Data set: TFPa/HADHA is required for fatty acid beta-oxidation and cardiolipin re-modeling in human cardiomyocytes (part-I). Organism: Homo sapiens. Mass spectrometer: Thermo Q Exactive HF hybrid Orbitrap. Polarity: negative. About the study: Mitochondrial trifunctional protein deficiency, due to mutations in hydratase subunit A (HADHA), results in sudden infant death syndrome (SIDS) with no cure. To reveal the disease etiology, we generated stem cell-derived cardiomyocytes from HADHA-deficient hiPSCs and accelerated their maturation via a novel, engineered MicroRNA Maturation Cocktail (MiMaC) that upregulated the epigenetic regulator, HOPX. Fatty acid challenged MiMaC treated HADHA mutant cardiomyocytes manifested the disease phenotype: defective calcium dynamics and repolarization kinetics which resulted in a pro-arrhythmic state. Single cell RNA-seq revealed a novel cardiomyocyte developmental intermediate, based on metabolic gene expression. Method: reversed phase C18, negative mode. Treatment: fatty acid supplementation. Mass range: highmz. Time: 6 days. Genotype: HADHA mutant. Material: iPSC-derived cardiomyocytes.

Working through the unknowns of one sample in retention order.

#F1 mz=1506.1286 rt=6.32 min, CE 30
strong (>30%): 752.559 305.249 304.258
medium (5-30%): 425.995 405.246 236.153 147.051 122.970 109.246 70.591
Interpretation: Ion formula C86H159N2O14P2-; adduct and structure open. Likely class: Glycerophospholipids. This ion alone may not settle the call. Confidence 0.92.

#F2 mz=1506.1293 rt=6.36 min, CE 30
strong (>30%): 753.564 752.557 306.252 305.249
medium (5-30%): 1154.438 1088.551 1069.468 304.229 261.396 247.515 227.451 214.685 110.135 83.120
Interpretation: A weak lead: PE O-38:4, C43H80NO7P, [2M-H]-. This ion alone may not settle the call. Confidence 0.67.

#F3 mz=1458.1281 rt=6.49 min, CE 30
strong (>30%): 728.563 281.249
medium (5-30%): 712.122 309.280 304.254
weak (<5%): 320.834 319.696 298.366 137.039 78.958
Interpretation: Likely the lipid PE O-36:2 (C41H80NO7P, [2M-H]-). This ion alone may not settle the call. Confidence 0.85.

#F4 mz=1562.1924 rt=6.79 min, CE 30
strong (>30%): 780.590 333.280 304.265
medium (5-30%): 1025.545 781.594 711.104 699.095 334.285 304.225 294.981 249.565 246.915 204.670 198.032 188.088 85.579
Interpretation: A weak lead: PE O-40:4, C45H84NO7P, [2M-H]-. This ion alone may not settle the call. Confidence 0.66.

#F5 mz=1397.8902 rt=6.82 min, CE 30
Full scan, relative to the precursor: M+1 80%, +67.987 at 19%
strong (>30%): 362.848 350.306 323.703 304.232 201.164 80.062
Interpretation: Best ion formula, uncertain: C70H129N2O25-. This ion alone may not settle the call. Much of the strong signal is not assigned to this ion.

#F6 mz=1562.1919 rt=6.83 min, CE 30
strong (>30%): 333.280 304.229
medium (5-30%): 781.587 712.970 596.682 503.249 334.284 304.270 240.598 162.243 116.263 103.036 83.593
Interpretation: A weak lead: PE O-40:4, C45H84NO7P, [2M-H]-. This ion alone may not settle the call. Confidence 0.67.

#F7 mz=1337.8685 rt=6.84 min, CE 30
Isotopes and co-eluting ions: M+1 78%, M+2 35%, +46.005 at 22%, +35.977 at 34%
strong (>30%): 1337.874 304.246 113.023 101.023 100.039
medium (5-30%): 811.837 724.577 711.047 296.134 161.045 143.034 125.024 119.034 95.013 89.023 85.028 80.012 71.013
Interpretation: Best ion formula, uncertain: C68H125N2O23-.

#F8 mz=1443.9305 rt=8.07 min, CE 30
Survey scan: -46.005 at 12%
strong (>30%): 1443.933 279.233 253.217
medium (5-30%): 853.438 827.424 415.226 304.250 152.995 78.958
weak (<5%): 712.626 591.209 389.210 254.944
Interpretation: Best ion formula, uncertain: C79H138NaO17P2-. Likely class: Glycerophospholipids. This ion alone may not settle the call. Confidence 0.79.

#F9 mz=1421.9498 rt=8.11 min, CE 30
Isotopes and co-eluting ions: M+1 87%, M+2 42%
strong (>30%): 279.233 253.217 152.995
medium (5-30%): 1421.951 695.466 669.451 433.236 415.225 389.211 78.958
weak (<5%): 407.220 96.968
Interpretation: Assigned ions: 279.233 C18H31O2-, 253.217 C16H29O2-, 152.995 C3H6O5P-. Likely formula C79H140O17P2 ([M-H]-, ion C79H139O17P2-). Confidence 0.73.

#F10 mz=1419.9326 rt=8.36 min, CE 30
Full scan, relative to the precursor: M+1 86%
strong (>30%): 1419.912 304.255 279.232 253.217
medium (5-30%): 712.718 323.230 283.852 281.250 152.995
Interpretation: A weak lead: CL 68:5, C77H140O17P2, [M+Na-2H]-. This ion alone may not settle the call. Confidence 0.50.

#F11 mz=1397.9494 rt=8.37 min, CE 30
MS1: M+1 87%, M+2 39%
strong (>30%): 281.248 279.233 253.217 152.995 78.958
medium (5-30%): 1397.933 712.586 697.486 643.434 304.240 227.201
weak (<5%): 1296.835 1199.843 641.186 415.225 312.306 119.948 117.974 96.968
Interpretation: Fragment formulas: 279.233 C18H31O2-, 253.217 C16H29O2-, 227.201 C14H27O2-, 152.995 C3H6O5P-. A weak lead: CL 68:5, C77H140O17P2, [M-H]-. Confidence 0.53.

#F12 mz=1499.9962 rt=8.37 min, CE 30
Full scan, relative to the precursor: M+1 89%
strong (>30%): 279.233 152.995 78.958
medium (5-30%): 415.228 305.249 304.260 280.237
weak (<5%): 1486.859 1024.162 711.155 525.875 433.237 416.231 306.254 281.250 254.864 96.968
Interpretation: A weak lead: CL 76:10, C85H146O17P2, [M-H]-. This scan alone may not settle the call. Confidence 0.69.

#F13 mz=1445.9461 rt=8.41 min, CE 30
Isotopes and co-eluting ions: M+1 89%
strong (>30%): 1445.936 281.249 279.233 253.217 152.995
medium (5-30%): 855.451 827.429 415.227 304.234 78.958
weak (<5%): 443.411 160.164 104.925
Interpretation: Likely formula C79H142O17P2 ([M+Na-2H]-, ion C79H140NaO17P2-). This ion alone may not settle the call. Confidence 0.77.

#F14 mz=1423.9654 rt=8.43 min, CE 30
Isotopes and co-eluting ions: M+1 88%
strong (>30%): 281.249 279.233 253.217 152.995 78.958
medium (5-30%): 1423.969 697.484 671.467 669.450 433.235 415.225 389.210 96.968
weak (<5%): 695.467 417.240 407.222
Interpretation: Main product ions: 415.225 C21H36O6P-, 279.233 C18H31O2-, 253.217 C16H29O2-, 152.995 C3H6O5P-. Likely formula C79H142O17P2 ([M-H]-, ion C79H141O17P2-). Likely class: Glycerophospholipids. Confidence 0.82.

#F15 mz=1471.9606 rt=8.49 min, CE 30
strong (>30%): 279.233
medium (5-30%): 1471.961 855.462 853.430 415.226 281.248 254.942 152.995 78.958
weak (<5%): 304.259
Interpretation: A weak lead: CL 74:10, C83H142O17P2, [M-H]-. This scan alone may not settle the call. Confidence 0.66.

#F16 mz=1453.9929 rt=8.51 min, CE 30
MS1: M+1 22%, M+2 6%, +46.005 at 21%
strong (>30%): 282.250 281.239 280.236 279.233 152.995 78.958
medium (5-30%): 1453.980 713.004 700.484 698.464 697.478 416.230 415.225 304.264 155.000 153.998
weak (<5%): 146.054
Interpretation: Best ion formula, uncertain: C84H143O15P2-. This ion alone may not settle the call. Confidence 0.73.

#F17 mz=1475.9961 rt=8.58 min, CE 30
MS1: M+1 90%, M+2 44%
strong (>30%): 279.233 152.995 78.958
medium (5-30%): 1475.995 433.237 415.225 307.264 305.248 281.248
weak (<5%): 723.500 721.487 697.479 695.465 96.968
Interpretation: A weak lead: CL 74:8, C83H146O17P2, [M-H]-. This scan alone may not settle the call. Confidence 0.69.

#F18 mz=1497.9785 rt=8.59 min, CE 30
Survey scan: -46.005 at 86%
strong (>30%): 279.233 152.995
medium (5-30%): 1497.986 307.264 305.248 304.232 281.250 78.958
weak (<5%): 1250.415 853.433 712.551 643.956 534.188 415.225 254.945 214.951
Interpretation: Best ion formula, uncertain: C83H144NaO17P2-. This ion alone may not settle the call. Confidence 0.73.

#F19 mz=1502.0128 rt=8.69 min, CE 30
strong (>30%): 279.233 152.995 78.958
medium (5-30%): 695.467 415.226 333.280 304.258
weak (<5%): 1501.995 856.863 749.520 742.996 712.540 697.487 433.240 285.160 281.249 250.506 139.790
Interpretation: Fragment formulas: 333.280 C22H37O2-, 279.233 C18H31O2-, 152.995 C3H6O5P-. Best ion formula, uncertain: C85H147O17P2-. Confidence 0.55.

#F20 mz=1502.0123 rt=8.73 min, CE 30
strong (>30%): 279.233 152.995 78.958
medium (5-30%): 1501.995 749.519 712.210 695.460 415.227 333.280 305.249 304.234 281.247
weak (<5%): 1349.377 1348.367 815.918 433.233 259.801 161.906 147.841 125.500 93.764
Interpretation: Assigned ions: 279.233 C18H31O2-, 152.995 C3H6O5P-. Best ion formula, uncertain: C85H147O17P2-. Confidence 0.55.

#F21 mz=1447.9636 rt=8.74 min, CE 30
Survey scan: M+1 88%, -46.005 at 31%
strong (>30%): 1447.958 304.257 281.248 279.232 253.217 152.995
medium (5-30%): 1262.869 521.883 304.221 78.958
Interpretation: Best ion formula, uncertain: C79H142NaO17P2-. This ion alone may not settle the call. Confidence 0.78.

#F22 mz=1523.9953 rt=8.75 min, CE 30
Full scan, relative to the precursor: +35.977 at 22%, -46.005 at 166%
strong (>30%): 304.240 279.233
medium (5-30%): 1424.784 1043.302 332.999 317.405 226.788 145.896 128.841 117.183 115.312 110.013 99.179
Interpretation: Assigned ions: 332.999 C4H15O13P2-, 279.233 C18H31O2-. Best ion formula, uncertain: C87H145O17P2-. Confidence 0.55.
